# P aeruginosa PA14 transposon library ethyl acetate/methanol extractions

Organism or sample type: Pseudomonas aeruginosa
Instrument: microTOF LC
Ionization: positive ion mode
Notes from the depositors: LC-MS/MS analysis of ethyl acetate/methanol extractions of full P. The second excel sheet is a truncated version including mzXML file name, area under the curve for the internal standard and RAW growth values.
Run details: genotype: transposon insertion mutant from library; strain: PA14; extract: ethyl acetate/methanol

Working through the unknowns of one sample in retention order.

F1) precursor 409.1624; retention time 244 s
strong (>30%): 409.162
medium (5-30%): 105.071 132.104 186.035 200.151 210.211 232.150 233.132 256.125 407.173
Best ion formula, uncertain: C22H26NaO6+. This scan alone may not settle the call.

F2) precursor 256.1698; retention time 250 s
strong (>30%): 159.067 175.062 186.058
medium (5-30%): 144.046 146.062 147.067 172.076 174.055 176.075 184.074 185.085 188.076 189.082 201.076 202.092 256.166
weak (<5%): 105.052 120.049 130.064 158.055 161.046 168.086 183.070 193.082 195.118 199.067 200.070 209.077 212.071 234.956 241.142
Probably not a sample metabolite as such: calcium adduct ion, CaC13H28O2+. Possibly formed in the source. Estimated probability 0.89.

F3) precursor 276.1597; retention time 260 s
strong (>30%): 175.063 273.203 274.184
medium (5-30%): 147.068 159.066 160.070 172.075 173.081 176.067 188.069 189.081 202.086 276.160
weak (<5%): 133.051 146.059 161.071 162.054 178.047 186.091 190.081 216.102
Likely formula C16H21NO3 ([M+H]+, ion C16H22NO3+). Class: Quinolines and derivatives. Estimated probability 0.89.
Possible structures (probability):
  2-heptyl-1,3-dihydroxyquinolin-4-one, CCCCCCCc1c(O)c(=O)c2ccccc2n1O as [M+H]+: 14%
  1-hydroxy-2-(7-hydroxyheptyl)quinolin-1-ium-4-ol, OCCCCCCCc1cc(O)c2ccccc2[n+]1O as [M+H]+: 11%
  3-hydroxy-2-(7-hydroxyheptyl)-1H-quinolin-4-one, OCCCCCCCc1nc2ccccc2c(O)c1O as [M+H]+ (in silico): 11%
  not listed: 64%
Peaks:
  276.160 = C16H22NO3+ precursor
  202.086 = C12H12NO2+
  188.069 = C11H10NO2+
  186.091 = C12H12NO+
  172.075 = C11H10NO+

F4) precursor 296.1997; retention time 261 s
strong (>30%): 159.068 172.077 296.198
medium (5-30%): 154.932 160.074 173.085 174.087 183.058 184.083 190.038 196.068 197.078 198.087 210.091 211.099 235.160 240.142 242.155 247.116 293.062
Best ion formula, uncertain: C20H26NO+. This scan alone may not settle the call. Estimated probability 0.84.
Peaks:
  296.198 = C20H26NO+ precursor
  242.155 = C16H20NO+
  210.091 = C14H12NO+
  172.077 = C11H10NO+

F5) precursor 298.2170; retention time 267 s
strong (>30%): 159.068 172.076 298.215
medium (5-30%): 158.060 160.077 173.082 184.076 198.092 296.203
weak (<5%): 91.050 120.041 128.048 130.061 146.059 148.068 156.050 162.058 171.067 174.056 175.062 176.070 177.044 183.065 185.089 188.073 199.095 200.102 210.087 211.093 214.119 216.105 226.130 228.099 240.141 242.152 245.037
[M+H]+ of C20H27NO; a weak lead is CCCCCCCCC=CCc1cc(=O)c2ccccc2[nH]1 or something close to it. Estimated probability 0.64.
Possible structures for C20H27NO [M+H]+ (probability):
  CCCCCCCCC=CCc1cc(=O)c2ccccc2[nH]1: 50%
  2-[(E)-dec-1-enyl]-1-methylquinolin-4-one, CCCCCCCCC=Cc1cc(=O)c2ccccc2n1C: 6%
  2-octyl-1-prop-1-enylquinolin-4-one, CC=Cn1c(CCCCCCCC)cc(=O)c2ccccc21: 4%
  not listed: 40%
Peaks:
  298.215 = C20H28NO+ precursor
  242.152 = C16H20NO+
  240.141 = C16H18NO+
  198.092 = C13H12NO+
  184.076 = C12H10NO+
  172.076 = C11H10NO+
  160.077 = C10H10NO+
  158.060 = C10H8NO+

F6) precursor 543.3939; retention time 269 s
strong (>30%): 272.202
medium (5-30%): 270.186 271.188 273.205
Best ion formula, uncertain: C36H51N2O2+. Estimated probability 0.82.
Peaks:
  272.202 = C18H26NO+
  270.186 = C18H24NO+

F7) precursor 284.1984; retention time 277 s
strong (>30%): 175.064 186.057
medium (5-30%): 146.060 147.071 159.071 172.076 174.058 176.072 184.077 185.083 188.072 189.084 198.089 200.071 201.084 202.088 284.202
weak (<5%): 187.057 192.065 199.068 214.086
Probably not a sample metabolite as such: calcium adduct ion, CaC13H30N3O+. Estimated probability 0.91.

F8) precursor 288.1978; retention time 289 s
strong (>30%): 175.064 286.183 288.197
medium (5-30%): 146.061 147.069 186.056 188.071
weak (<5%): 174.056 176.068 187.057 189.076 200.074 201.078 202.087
Probably not a sample metabolite as such: calcium adduct ion, CaC17H30N+. Estimated probability 0.56.

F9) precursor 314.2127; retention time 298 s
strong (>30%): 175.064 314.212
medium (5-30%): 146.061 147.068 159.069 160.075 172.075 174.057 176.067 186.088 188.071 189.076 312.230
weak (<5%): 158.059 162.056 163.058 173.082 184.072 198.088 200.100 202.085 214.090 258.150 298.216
Likely formula C20H27NO2 ([M+H]+, ion C20H28NO2+). Class: Quinolines and derivatives. Estimated probability 0.89.
Possible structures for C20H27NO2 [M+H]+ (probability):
  1-hydroxy-2-[(Z)-undec-4-enyl]quinolin-4-one, CCCCCCC=CCCCc1cc(=O)c2ccccc2n1O: 27%
  1-methoxy-3-methyl-2-[(E)-non-2-enyl]quinolin-4-one, CCCCCCC=CCc1c(C)c(=O)c2ccccc2n1OC: 4%
  not listed: 69%
Peaks:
  314.212 = C20H28NO2+ precursor
  202.085 = C12H12NO2+
  188.071 = C11H10NO2+
  172.075 = C11H10NO+
  162.056 = C9H8NO2+
  158.059 = C10H8NO+
  146.061 = C9H8NO+

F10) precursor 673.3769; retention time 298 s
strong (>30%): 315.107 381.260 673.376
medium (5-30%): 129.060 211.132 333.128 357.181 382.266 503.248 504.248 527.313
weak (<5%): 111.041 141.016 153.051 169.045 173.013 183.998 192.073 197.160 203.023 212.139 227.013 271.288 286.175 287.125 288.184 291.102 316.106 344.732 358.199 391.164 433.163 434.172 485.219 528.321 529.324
[M+Na]+ of C32H58O13; a weak lead is Rha-Rha-C10-C10, CCCCCCCC(CC(=O)O)OC(=O)CC(CCCCCCC)OC1OC(C)C(O)C(O)C1OC1OC(C)C(O)C(O)C1O or something close to it. Class: Fatty Acyls. Estimated probability 0.61.
Possible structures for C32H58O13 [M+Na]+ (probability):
  Rha-Rha-C10-C10, CCCCCCCC(CC(=O)O)OC(=O)CC(CCCCCCC)OC1OC(C)C(O)C(O)C1OC1OC(C)C(O)C(O)C1O: 61%
  CCCCCCCC(CC(=O)O)OC(=O)CC(CCCCCCC)OC1OC(C)C(O)C(OC2OC(C)C(O)C(O)C2O)C1O: 6%
  CCCCCCCC(CC(=O)O)OC(=O)CC(CCCCCCC)OC1(OC2OC(C)C(O)C(O)C2O)COC(C)C(O)C1O: 5%
  CCCCCC(C)C(CC(=O)O)OC(=O)CC(OC1OC(C)C(O)C(O)C1OC1OC(C)C(O)C(O)C1O)C(C)CCCCC: 4%
  not listed: 24%
Peaks:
  673.376 = C32H58NaO13+ precursor
  529.324 = C24H49O12+
  527.313 = C26H48NaO9+
  433.163 = C17H30NaO11+
  391.164 = C17H27O10+
  169.045 = C6H10NaO4+
  153.051 = C6H10NaO3+
  141.016 = C4H6NaO4+
  111.041 = C4H8NaO2+

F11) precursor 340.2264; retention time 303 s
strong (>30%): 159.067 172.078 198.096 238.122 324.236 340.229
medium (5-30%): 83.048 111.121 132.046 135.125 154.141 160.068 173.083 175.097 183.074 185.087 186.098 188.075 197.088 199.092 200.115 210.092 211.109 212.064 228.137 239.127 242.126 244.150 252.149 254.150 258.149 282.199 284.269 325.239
Best ion formula, uncertain: C22H30NO2+. This scan alone may not settle the call. Some main peaks are unassigned, so the spectrum may be mixed.

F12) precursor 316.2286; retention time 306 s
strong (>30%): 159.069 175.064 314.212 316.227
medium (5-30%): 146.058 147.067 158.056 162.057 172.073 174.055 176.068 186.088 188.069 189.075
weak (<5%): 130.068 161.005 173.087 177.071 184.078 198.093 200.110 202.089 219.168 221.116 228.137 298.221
Likely formula C20H29NO2 ([M+H]+, ion C20H30NO2+). Class: Quinolines and derivatives. Estimated probability 0.97.
Possible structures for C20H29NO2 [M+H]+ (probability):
  1-hydroxy-2-undecylquinolin-4-one, CCCCCCCCCCCc1cc(=O)c2ccccc2n1O: 46%
  3-hydroxy-2-undecyl-1H-quinolin-4-one, CCCCCCCCCCCc1[nH]c2ccccc2c(=O)c1O: 6%
  2-decyl-1-hydroxy-3-methylquinolin-4-one, CCCCCCCCCCc1c(C)c(=O)c2ccccc2n1O: 4%
  not listed: 44%
Peaks:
  316.227 = C20H30NO2+ precursor
  228.137 = C15H18NO+
  188.069 = C11H10NO2+
  174.055 = C10H8NO2+
  162.057 = C9H8NO2+

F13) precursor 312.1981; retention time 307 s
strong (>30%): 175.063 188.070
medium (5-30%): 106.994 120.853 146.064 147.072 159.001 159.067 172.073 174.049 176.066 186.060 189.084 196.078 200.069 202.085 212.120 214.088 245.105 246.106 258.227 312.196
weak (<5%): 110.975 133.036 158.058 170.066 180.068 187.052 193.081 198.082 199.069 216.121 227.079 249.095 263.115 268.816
Best ion formula, uncertain: C20H26NO2+. Estimated probability 0.50.
Peaks:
  312.196 = C20H26NO2+ precursor
  214.088 = C13H12NO2+
  202.085 = C12H12NO2+
  200.069 = C12H10NO2+
  196.078 = C13H10NO+
  188.070 = C11H10NO2+
  158.058 = C10H8NO+

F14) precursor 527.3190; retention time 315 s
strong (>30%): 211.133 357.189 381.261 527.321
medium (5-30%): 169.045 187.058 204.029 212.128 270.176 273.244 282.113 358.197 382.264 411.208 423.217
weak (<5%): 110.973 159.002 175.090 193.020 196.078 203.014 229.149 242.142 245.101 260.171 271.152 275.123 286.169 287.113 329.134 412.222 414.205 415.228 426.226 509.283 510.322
Likely Rha-C10-C10, CCCCCCCC(CC(=O)O)OC(=O)CC(CCCCCCC)OC1OC(C)C(O)C(O)C1O or a close isomer (C26H48O9, [M+Na]+). Class: Fatty Acyls. Estimated probability 0.75.
Possible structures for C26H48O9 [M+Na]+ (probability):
  Rha-C10-C10, CCCCCCCC(CC(=O)O)OC(=O)CC(CCCCCCC)OC1OC(C)C(O)C(O)C1O: 75%
  not listed: 25%
Peaks:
  527.321 = C26H48NaO9+ precursor
  381.261 = C20H38NaO5+
  273.244 = C16H33O3+
  169.045 = C6H10NaO4+

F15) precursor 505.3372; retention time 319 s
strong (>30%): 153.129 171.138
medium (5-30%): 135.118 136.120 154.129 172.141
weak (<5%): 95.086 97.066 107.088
Likely Rha-C10-C10, CCCCCCCC(CC(=O)O)OC(=O)CC(CCCCCCC)OC1OC(C)C(O)C(O)C1O or a close isomer (C26H48O9, [M+H]+). Estimated probability 0.79.
Possible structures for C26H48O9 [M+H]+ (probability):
  Rha-C10-C10, CCCCCCCC(CC(=O)O)OC(=O)CC(CCCCCCC)OC1OC(C)C(O)C(O)C1O: 79%
  not listed: 21%
Peaks:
  171.138 = C10H19O2+
  153.129 = C10H17O+
  135.118 = C10H15+
